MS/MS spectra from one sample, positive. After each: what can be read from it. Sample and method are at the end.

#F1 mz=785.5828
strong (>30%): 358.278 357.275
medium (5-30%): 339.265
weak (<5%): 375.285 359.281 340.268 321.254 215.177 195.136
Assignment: Best ion formula, uncertain: C48H79O8+. The selected precursor is its M+2 isotope peak. RT 386 s.

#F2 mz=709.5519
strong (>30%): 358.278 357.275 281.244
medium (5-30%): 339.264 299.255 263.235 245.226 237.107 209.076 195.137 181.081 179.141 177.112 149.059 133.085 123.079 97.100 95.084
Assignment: Fragments with one fitting formula: 97.100 C7H13+. RT 392 s.

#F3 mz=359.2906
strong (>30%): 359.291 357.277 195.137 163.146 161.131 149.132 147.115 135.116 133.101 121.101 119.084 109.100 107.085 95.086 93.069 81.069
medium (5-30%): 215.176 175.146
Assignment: Fragments with one fitting formula: 95.086 C7H11+. Ranked ion formulas (unconfirmed): C19H39N2O4+ (75% of fragment height). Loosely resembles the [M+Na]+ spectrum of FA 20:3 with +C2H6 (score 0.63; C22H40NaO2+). RT 371 s.

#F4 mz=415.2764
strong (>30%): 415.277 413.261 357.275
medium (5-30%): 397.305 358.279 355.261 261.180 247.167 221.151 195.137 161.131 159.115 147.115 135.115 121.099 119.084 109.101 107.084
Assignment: No annotation. RT 389 s.

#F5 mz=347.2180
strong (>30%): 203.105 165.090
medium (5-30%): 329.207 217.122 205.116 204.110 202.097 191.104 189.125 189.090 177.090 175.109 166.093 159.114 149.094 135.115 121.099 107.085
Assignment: Best ion formula, uncertain: C16H31N2O6+. This spectrum alone may not be enough to confirm it. RT 372 s.
Peak formulas, by exact mass: 107.085 C8H11+ | 159.114 C7H15N2O2+ loss of C9H16O4 | 175.109 C7H15N2O3+ loss of C9H16O3 | 177.090 C11H13O2+ loss of C5H18N2O4 | 189.090 C12H13O2+ loss of C4H18N2O4 | 189.125 C8H17N2O3+ loss of C8H14O3 | 191.104 C7H15N2O4+ loss of C9H16O2 | 203.105 C8H15N2O4+ loss of C8H16O2 | 217.122 C14H17O2+ loss of C2H14N2O4 | 329.207 C16H29N2O5+ loss of H2O

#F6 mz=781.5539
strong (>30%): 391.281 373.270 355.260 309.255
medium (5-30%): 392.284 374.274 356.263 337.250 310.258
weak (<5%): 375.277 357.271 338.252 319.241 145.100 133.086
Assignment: Best ion formula, uncertain: C48H77O8+. A better scan would help confirm this. RT 368 s.

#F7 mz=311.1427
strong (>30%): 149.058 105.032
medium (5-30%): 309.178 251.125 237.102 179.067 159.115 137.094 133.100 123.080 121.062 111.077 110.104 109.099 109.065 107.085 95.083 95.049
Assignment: Unknown. RT 385 s.

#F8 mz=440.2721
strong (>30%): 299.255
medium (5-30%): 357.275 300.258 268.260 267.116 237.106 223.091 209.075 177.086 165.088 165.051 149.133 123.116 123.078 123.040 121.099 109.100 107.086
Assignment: Mass differences fit C2H8NO4P to 299.255. Fragments with one fitting formula: 149.133 C11H17+, 107.086 C8H11+. RT 392 s.

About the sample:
Organism: Homo sapiens
MS platform: maXis
Sample metadata: method: C18 RP-UHPLC, positive ESI, Bruker maXis Impact HD; material: feces (swab extract); extract: 90% ethanol, resuspended in 50% methanol
Data set: feeding study
Tags: human, fecal, swab wash test
